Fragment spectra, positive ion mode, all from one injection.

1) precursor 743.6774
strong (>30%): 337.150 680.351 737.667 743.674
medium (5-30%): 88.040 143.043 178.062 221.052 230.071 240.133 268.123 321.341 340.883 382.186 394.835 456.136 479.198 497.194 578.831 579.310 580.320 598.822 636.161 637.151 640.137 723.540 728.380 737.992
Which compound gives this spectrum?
By mass alone: 88.040 C3H6NO2+. RT 154 s.

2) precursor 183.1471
strong (>30%): 156.138 [C9H18NO+ (HCN lost)] 183.150 [precursor]
medium (5-30%): 84.088 97.969 141.961 143.084 157.137
Best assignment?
Ion C10H19N2O+, likely [M+H]+ of C10H18N2O; structure open. This scan alone may not settle the call. Confidence 0.86. RT 180 s.

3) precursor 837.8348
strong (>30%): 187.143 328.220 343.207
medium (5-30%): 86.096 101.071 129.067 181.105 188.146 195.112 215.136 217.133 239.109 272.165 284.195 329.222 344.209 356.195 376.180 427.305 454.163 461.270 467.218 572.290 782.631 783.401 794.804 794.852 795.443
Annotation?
By mass alone: 101.071 C4H9N2O+, 86.096 C5H12N+. Commonly read as 86.096 (leucine or isoleucine immonium), though other structures fit. RT 202 s.

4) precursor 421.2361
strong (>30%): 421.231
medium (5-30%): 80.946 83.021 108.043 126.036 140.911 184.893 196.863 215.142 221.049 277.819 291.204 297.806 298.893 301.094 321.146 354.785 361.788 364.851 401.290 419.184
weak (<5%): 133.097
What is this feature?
Tentative composition C18H39NaO7P+. This scan alone may not settle the call. RT 276 s.

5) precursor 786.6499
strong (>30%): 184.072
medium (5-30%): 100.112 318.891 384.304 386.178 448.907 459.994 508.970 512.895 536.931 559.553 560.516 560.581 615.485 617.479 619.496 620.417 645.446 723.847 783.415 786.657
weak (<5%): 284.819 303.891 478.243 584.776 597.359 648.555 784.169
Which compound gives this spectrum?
A weak lead: SM 40:2;O2, C45H89N2O6P, [M+H]+. The selected precursor is its M+1 isotope peak. Confidence 0.52. RT 362 s.

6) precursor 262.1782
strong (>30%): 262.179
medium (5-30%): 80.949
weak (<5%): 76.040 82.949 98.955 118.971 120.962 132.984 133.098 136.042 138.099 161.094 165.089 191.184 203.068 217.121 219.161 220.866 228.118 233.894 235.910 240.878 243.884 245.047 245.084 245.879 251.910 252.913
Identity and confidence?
Neutral losses: C2H7N to 217.121. By mass alone: 76.040 C2H6NO2+. RT 400 s.

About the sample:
Species: Homo sapiens
Acquired on: maXis
Preparation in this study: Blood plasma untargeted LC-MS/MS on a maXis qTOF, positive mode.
Sample metadata: time: 360 min after dosing; method: LC-MS/MS positive mode maXis; material: blood plasma; treatment: probe drugs (omeprazole, dextromethorphan, caffeine, midazolam); clinical group: before antibiotics
Project: INN - Drug Metabolism Blood
Repository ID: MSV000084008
